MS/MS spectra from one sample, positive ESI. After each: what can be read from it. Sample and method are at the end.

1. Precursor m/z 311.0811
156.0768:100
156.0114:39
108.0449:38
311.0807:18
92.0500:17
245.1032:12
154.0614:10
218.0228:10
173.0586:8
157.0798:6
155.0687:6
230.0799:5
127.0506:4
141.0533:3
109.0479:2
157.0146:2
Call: Main product ions: 245.1032 C12H13N4O2+, 156.0768 C6H10N3O2+, 156.0114 C6H6NO2S+, 154.0614 C6H8N3O2+, 108.0449 C6H6NO+, 92.0500 C6H6N+. Likely Sulfadimethoxine, COc1cc(NS(=O)(=O)c2ccc(N)cc2)nc(OC)n1 (C12H14N4O4S, [M+H]+). Likely class: Benzene and substituted derivatives. Estimated probability 0.79. Retention time: 4.6 min.
Structure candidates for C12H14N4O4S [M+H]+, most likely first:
  Sulfadimethoxine, COc1cc(NS(=O)(=O)c2ccc(N)cc2)nc(OC)n1 0.79
  sulphamoprine, COc1cc(OC)nc(NS(=O)(=O)c2ccc(N)cc2)n1 0.09
  Sulfadoxine, COc1ncnc(NS(=O)(=O)c2ccc(N)cc2)c1OC 0.05
  not listed 0.07

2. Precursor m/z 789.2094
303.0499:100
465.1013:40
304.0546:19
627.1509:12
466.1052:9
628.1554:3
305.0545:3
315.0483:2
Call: [M+H]+ of C33H40O22; a weak lead is O=c1c(OC2OC(CO)C(O)C(O)C2O)c(-c2ccc(OC3OC(CO)C(O)C(O)C3O)c(OC3OC(CO)C(O)C(O)C3O)c2)oc2cc(O)cc(O)c12 or something close to it. Likely class: Flavonoids. This ion alone may not settle the call. Estimated probability 0.51. Retention time: 3.2 min.

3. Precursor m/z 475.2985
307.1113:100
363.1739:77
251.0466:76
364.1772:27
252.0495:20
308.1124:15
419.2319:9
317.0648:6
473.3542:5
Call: Ion C28H44O4P+, likely [M+H]+ of C28H43O4P; structure open. Retention time: 8.4 min.

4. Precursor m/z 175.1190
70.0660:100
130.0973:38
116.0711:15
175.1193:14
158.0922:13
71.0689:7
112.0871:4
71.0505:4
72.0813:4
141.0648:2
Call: Peaks explained: 130.0973 C5H12N3O+, 116.0711 C5H10NO2+, 70.0660 C4H8N+. Likely Arginine, NC(N)=NCCCC(N)C(=O)O (C6H14N4O2, [M+H]+). Likely class: Carboxylic acids and derivatives. Estimated probability 0.85. Retention time: 0.2 min.
Structure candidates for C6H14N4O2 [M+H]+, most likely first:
  Arginine, NC(N)=NCCCC(N)C(=O)O 0.85
  not listed 0.15

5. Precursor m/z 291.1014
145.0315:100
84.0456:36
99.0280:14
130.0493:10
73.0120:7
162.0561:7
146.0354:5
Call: Likely Glutamyl-S-allylcysteine, C=CCSCC(NC(=O)CCC(N)C(=O)O)C(=O)O (C11H18N2O5S, [M+H]+). Likely class: Carboxylic acids and derivatives. A better scan would help confirm this. Estimated probability 0.74. Retention time: 1.8 min.
Structure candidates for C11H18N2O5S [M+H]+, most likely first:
  Glutamyl-S-allylcysteine, C=CCSCC(NC(=O)CCC(N)C(=O)O)C(=O)O 0.74
  not listed 0.26

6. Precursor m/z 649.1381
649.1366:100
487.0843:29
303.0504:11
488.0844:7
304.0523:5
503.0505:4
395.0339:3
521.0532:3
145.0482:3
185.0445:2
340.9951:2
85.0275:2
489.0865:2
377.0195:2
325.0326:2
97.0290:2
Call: Fragments: 521.0532 C20H18NaO15+, 487.0843 C21H20NaO12+, 303.0504 C15H11O7+, 145.0482 C4H10NaO4+. [M+Na]+ of C27H30O17; a weak lead is q-Gal-glu, O=c1c(OC2OC(CO)C(O)C(O)C2O)c(-c2ccc(O)c(O)c2)oc2cc(OC3OC(CO)C(O)C(O)C3O)cc(O)c12 or something close to it. Likely class: Flavonoids. Estimated probability 0.52. Retention time: 3.6 min.
Structure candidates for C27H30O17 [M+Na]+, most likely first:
  q-Gal-glu, O=c1c(OC2OC(CO)C(O)C(O)C2O)c(-c2ccc(O)c(O)c2)oc2cc(OC3OC(CO)C(O)C(O)C3O)cc(O)c12 0.10
  not listed 0.90

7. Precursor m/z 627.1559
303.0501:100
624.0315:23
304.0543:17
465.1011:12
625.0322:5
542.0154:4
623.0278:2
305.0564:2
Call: The ion is C27H31O17+. Likely class: Flavonoids. A better scan would help confirm this. Estimated probability 0.98. Retention time: 3.7 min.

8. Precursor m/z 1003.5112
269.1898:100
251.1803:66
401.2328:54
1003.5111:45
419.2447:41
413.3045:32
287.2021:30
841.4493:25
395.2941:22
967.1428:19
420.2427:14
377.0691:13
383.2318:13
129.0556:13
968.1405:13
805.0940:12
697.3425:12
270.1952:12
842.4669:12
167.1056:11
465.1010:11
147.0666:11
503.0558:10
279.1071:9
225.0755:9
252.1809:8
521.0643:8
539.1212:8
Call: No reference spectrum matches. No formula scored well. Fragments with one fitting formula: 147.0666 C7H7N4+. Retention time: 4.3 min.

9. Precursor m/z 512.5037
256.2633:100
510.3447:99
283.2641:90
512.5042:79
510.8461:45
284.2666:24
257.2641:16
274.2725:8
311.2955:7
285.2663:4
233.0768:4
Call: The ion is C32H66NO3+. A better scan would help confirm this. Estimated probability 0.97. Retention time: 9.7 min.

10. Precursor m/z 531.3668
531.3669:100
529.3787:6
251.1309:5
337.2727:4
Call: The ion is C30H52NaO6+. A better scan would help confirm this. Retention time: 9.4 min.

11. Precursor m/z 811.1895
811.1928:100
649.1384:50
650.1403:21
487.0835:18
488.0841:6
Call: Ion C33H40NaO22+, likely [M+Na]+ of C33H40O22; structure open. Likely class: Flavonoids. Estimated probability 0.97. Retention time: 3.2 min.
Structure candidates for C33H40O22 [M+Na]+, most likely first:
  O=c1c(OC2OC(CO)C(O)C(O)C2O)c(-c2ccc(O)c(O)c2)oc2cc(OC3OC(COC4OC(CO)C(O)C(O)C4O)C(O)C(O)C3O)cc(O)c12 0.06
  O=c1cc2oc(-c3cc(O)c(O)c(OC4OC(CO)C(O)C(O)C4O)c3)c(OC3OC(CO)C(O)C(O)C3O)cc-2c(OC2OC(CO)C(O)C(O)C2O)c1 0.05
  not listed 0.89

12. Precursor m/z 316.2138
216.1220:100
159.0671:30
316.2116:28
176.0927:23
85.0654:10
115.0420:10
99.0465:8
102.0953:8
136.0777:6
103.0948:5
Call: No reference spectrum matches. No formula scored well. Fragments with one fitting formula: 159.0671 C8H7N4+, 85.0654 C5H9O+. Retention time: 3.0 min.

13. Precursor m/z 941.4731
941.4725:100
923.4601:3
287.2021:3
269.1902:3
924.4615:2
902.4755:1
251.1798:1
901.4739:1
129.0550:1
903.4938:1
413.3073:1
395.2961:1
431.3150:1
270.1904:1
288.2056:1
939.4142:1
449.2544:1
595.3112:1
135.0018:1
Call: Main product ions: 923.4601 C45H72NaO18+, 269.1902 C19H25O+, 251.1798 C19H23+. Ion C45H74NaO19+, likely [M+Na]+ of C45H74O19; structure open. Retention time: 4.3 min.

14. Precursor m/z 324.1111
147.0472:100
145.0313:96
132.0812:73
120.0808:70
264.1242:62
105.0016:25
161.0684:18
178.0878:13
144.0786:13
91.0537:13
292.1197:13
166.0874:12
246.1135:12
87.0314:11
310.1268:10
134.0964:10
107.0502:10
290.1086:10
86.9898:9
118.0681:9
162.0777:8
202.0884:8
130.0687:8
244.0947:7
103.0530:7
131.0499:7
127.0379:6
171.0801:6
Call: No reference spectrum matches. No formula scored well. Fragments with one fitting formula: 162.0777 C7H8N5+, 134.0964 C9H12N+, 132.0812 C9H10N+, 120.0808 C8H10N+. Retention time: 0.7 min.

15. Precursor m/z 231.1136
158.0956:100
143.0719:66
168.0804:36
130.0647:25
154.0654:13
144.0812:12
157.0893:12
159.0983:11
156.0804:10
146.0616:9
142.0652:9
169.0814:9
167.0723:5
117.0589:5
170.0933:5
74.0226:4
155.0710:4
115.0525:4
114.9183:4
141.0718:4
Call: Main product ions: 168.0804 C12H10N+, 130.0647 C9H8N+. The ion is C13H15N2O2+. Retention time: 2.9 min.

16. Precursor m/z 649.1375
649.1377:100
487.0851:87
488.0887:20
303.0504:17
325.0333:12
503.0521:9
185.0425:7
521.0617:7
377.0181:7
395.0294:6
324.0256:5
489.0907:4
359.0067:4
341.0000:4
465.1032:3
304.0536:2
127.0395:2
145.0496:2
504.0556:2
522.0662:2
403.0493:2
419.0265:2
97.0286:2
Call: Main product ions: 487.0851 C21H20NaO12+, 325.0333 C15H10NaO7+, 303.0504 C15H11O7+. [M+Na]+ of C27H30O17; a weak lead is q-Gal-glu, O=c1c(OC2OC(CO)C(O)C(O)C2O)c(-c2ccc(O)c(O)c2)oc2cc(OC3OC(CO)C(O)C(O)C3O)cc(O)c12 or something close to it. Likely class: Flavonoids. Estimated probability 0.52. Retention time: 3.8 min.
Structure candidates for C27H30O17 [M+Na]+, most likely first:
  q-Gal-glu, O=c1c(OC2OC(CO)C(O)C(O)C2O)c(-c2ccc(O)c(O)c2)oc2cc(OC3OC(CO)C(O)C(O)C3O)cc(O)c12 0.10
  not listed 0.90

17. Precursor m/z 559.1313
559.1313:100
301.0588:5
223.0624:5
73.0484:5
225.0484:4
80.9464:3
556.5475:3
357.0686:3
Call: Likely siloxane background ion. A better scan would help confirm this. Estimated probability 0.93. Retention time: 9.0 min.

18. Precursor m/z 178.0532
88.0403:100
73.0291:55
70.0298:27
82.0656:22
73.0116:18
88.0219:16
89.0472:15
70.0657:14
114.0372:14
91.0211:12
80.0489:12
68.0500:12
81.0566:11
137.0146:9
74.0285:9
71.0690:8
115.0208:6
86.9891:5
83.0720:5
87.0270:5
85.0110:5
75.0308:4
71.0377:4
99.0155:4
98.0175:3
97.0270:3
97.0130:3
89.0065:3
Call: Tentatively S-(1-Propenyl)-cysteine sulfoxide, CC=C[S+]([O-])CC(N)C(=O)O (C6H11NO3S, [M+H]+). Likely class: Carboxylic acids and derivatives. Estimated probability 0.50. Retention time: 0.3 min.
Structure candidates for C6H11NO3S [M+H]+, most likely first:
  S-(1-Propenyl)-cysteine sulfoxide, CC=C[S+]([O-])CC(N)C(=O)O 0.50
  not listed 0.50

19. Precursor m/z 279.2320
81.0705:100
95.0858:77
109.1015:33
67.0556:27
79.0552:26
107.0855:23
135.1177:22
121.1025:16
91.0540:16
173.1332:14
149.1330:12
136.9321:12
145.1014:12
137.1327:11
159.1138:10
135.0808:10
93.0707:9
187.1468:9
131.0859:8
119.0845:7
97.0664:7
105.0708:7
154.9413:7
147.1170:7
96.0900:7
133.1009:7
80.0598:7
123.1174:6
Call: Peaks explained: 135.1177 C10H15+, 109.1015 C8H13+, 107.0855 C8H11+, 95.0858 C7H11+, 81.0705 C6H9+, 79.0552 C6H7+. Probably FA 18:3, C18H30O2, as [M+H]+. Estimated probability 0.81. Retention time: 7.2 min.

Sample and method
Source given for the study: food metagenome
MS platform: maXis
Preparation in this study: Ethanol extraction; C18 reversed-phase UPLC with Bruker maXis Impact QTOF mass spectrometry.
Run details: method: C18 RP-UPLC, Bruker maXis Impact QTOF; extract: ethanol; material: food
Study: ONR - Human Diet - QTOF
Tags: food
